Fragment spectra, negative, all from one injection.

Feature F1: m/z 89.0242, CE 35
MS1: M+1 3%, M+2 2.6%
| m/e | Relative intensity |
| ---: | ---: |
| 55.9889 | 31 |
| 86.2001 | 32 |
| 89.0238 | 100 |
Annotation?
Ion formula probably C3H5O3-. A better scan would help confirm this. Eluted at 2.3 min.

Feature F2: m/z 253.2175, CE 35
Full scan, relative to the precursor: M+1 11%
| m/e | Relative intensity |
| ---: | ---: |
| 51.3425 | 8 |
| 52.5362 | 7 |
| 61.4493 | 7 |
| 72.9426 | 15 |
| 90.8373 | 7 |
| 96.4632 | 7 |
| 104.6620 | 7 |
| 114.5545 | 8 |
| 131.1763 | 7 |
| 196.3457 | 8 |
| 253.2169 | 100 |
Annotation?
Ion formula probably C16H29O2-. A better scan would help confirm this. Eluted at 2.3 min.

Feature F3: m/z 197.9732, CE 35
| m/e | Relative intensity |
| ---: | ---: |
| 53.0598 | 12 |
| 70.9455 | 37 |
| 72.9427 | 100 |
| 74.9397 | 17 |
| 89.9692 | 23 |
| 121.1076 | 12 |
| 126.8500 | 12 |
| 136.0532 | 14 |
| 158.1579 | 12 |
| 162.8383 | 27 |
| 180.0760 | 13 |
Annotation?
Likely inorganic or metal-containing ion. Eluted at 2.3 min.

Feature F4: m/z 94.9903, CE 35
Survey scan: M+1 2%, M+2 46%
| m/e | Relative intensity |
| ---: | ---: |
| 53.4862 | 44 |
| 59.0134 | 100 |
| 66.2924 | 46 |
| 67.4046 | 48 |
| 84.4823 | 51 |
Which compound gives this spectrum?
Ion formula probably CH4O3P-. A better scan would help confirm this. Some main peaks are unassigned, so the spectrum may be mixed. Eluted at 2.3 min.

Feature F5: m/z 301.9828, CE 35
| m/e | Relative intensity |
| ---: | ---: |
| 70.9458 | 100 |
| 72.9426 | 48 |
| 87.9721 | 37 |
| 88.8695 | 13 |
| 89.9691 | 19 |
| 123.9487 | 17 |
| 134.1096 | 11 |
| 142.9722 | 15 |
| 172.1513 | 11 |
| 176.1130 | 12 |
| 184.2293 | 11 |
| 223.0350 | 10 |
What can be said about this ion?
Likely inorganic or metal-containing ion. Eluted at 2.4 min.

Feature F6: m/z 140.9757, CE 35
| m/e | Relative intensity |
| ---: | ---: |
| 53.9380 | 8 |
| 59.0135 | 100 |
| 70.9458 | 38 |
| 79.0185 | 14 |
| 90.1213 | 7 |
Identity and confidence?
Unassigned. Eluted at 2.4 min.

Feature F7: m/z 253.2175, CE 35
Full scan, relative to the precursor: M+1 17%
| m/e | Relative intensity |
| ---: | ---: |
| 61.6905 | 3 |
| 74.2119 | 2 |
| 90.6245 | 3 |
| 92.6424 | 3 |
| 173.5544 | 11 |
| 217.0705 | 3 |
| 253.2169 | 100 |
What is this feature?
Ion formula probably C16H29O2-. A better scan would help confirm this. Eluted at 2.4 min.

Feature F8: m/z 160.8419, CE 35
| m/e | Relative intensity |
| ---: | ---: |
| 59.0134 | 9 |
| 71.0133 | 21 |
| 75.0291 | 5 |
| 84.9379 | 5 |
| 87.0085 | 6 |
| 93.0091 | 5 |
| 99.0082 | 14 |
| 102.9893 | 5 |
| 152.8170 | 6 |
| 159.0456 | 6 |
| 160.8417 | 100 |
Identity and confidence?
No annotation. Eluted at 2.4 min.

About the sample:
Organism or sample type: Vibrio cholerae
Mass spectrometer: Thermo Fusion Orbitrap
Method: hilic neg
Material: bacterial cells
Strain: N16961 background
Run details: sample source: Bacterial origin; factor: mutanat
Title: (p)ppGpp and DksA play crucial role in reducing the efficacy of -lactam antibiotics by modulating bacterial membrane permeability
